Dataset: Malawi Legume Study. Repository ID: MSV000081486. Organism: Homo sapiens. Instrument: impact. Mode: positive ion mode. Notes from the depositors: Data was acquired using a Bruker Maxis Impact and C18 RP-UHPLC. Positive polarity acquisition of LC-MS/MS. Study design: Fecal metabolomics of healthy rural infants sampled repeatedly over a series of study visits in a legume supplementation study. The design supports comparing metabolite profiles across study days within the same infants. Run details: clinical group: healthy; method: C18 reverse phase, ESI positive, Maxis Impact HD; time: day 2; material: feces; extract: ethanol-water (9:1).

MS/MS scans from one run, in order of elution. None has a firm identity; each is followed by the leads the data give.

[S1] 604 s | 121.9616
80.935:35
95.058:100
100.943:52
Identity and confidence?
Likely inorganic or metal-containing ion. This scan alone may not settle the call.

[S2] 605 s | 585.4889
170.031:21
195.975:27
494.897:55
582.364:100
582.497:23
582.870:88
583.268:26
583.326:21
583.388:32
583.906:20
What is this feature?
Ion formula probably C36H66NaO4+. This scan alone may not settle the call. Much of the strong signal is not assigned to this ion.

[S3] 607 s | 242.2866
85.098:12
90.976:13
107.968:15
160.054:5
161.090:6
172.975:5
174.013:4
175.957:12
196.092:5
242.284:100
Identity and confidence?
Ion formula probably C16H36N+. This scan alone may not settle the call.

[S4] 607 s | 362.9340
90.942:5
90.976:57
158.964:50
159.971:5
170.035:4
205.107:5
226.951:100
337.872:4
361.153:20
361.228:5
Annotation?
Likely salt cluster ion: C2H9O10SNa6+.

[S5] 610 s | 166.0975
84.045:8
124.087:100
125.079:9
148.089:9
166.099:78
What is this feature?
Ion C8H12N3O+, likely [M+H]+ of C8H11N3O; structure open. This scan alone may not settle the call.
Candidates for C8H11N3O [M+H]+, with the chance of each: N-(2,5-dimethylpyrimidin-4-yl)acetamide, CC(=O)Nc1nc(C)ncc1C (in silico): 7%; CC(=O)Nc1cnc(C)nc1C (in silico): 3%; CC(=O)Nc1nc(C)cnc1C (in silico): 3%; not listed: 87%
Peak formulas, by exact mass: m/z 166.099 C8H12N3O+ (precursor); m/z 124.087 C6H10N3+ (C2H2O lost); m/z 84.045 C4H6NO+ (C4H6N2 lost)

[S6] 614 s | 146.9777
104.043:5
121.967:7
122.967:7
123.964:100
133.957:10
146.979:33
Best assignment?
Likely inorganic or metal-containing ion.

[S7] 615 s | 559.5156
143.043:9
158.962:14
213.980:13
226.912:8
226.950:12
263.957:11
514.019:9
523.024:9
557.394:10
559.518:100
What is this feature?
Ion formula probably C34H68N2NaO2+. This ion alone may not settle the call.

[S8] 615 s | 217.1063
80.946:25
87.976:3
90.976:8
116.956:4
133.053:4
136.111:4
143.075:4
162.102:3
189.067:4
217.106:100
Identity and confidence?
Likely inorganic or metal-containing ion. This scan alone may not settle the call.

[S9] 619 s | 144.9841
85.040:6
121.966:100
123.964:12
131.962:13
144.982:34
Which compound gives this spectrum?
Ion formula probably C5H2N2NaS+. This scan alone may not settle the call. Much of the strong signal is not assigned to this ion.

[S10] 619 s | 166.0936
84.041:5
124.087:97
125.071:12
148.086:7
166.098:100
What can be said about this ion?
Ion formula probably C10H13O2+. What was isolated is the M+1 isotope of that ion.

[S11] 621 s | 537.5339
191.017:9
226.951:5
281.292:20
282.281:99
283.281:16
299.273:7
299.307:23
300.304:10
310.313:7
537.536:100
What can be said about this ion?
[M+H]+ of C34H68N2O2; a weak lead is N-[2-(hexadecanoylamino)ethyl]hexadecanamide, CCCCCCCCCCCCCCCC(=O)NCCNC(=O)CCCCCCCCCCCCCCC or something close to it. This scan alone may not settle the call.
Candidates for C34H68N2O2 [M+H]+, with the chance of each: N-[2-(hexadecanoylamino)ethyl]hexadecanamide, CCCCCCCCCCCCCCCC(=O)NCCNC(=O)CCCCCCCCCCCCCCC: 70%; not listed: 30%
Peak formulas, by exact mass: m/z 537.536 C34H69N2O2+ (precursor); m/z 299.307 C18H39N2O+; m/z 282.281 C18H36NO+

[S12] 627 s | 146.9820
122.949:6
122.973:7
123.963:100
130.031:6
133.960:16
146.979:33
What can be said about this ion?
Likely inorganic or metal-containing ion.

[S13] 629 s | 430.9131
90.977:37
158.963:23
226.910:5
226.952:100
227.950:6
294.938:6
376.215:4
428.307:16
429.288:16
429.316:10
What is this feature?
Likely inorganic or metal-containing ion.

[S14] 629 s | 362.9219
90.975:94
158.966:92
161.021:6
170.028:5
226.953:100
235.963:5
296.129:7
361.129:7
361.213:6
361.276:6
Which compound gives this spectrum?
Likely inorganic or metal-containing ion.

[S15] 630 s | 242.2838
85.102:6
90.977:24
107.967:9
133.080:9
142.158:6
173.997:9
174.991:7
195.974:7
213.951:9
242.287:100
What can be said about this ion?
Fragments with one fitting formula: 142.158 C9H20N+, 85.102 C6H13+. Formula: undetermined. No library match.
